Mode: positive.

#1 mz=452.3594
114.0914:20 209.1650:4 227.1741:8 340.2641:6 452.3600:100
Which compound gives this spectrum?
Tentative composition C24H46N5O3+. Another ion of the same compound would help confirm this. RT 3.3 min.
Annotated peaks: m/z 114.0914 C6H12NO+; m/z 209.1650 C12H21N2O+; m/z 227.1741 C12H23N2O2+; m/z 452.3600 C24H46N5O3+ (precursor)

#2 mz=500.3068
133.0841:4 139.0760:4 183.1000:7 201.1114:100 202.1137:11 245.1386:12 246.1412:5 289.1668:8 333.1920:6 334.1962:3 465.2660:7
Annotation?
C22H46NO11+; most likely C22H42O11 as [M+NH4]+. No structure assigned. RT 4.2 min.
Annotated peaks: m/z 201.1114 C10H17O4+; m/z 245.1386 C12H21O5+

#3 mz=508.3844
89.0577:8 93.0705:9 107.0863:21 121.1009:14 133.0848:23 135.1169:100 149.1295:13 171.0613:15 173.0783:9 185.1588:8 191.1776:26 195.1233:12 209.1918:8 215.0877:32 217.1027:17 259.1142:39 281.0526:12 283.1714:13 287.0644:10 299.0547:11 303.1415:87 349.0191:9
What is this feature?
Tentative composition C26H54NO8+. Another ion of the same compound would help confirm this. RT 6.0 min.

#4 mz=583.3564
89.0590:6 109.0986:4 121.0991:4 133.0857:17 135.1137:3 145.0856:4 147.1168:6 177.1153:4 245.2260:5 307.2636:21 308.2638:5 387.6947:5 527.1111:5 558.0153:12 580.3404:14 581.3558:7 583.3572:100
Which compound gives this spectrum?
Small ions: 147.1168 C11H15+, 145.0856 C7H13O3+, 133.0857 C6H13O3+, 89.0590 C4H9O2+. Possible markers: 133.0857 (polyethylene glycol unit), 89.0590 (polyethylene glycol unit). RT 6.6 min.

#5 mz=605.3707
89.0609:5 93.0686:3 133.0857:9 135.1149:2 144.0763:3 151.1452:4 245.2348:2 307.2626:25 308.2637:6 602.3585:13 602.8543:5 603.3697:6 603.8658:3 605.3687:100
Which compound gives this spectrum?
Small ions: 144.0763 C5H10N3O2+, 133.0857 C6H13O3+. Possible markers: 133.0857 (polyethylene glycol unit). RT 6.6 min.

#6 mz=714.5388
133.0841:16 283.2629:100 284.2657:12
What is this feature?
[M+NH4]+ of C36H72O12; probably CCCCCCCCCCCCCCCC(=O)OCCOCCOCCOCCOCCOCCOCCOCCOCCOCCO or a near isomer. Class: Fatty Acyls. RT 8.3 min.
Annotated peaks: m/z 283.2629 C18H35O2+
Ranked candidates for C36H72O12 [M+NH4]+: CCCCCCCCCCCCCCCC(=O)OCCOCCOCCOCCOCCOCCOCCOCCOCCOCCO, p=0.74; none of these, p=0.26

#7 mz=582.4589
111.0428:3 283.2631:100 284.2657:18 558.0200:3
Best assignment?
[M+NH4]+ of C30H60O9; probably CCCCCCCCCCCCCCCC(=O)OCCOCCOCCOCCOCCOCCOCCO or a near isomer. Class: Fatty Acyls. RT 8.4 min.
Annotated peaks: m/z 283.2631 C18H35O2+
Ranked candidates for C30H60O9 [M+NH4]+: CCCCCCCCCCCCCCCC(=O)OCCOCCOCCOCCOCCOCCOCCO, p=0.74; none of these, p=0.26

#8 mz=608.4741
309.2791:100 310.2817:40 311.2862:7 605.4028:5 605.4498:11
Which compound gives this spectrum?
C32H66NO9+; most likely C32H62O9 as [M+NH4]+. No structure assigned. RT 8.5 min.

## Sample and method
Source given for the study: Marine Sediment
MS platform: impact
Extract: 50% methanol
Method: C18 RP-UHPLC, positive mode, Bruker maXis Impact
Material: marine reef sediment
Study: SEED Sediment Samples Dec 2018
Accession: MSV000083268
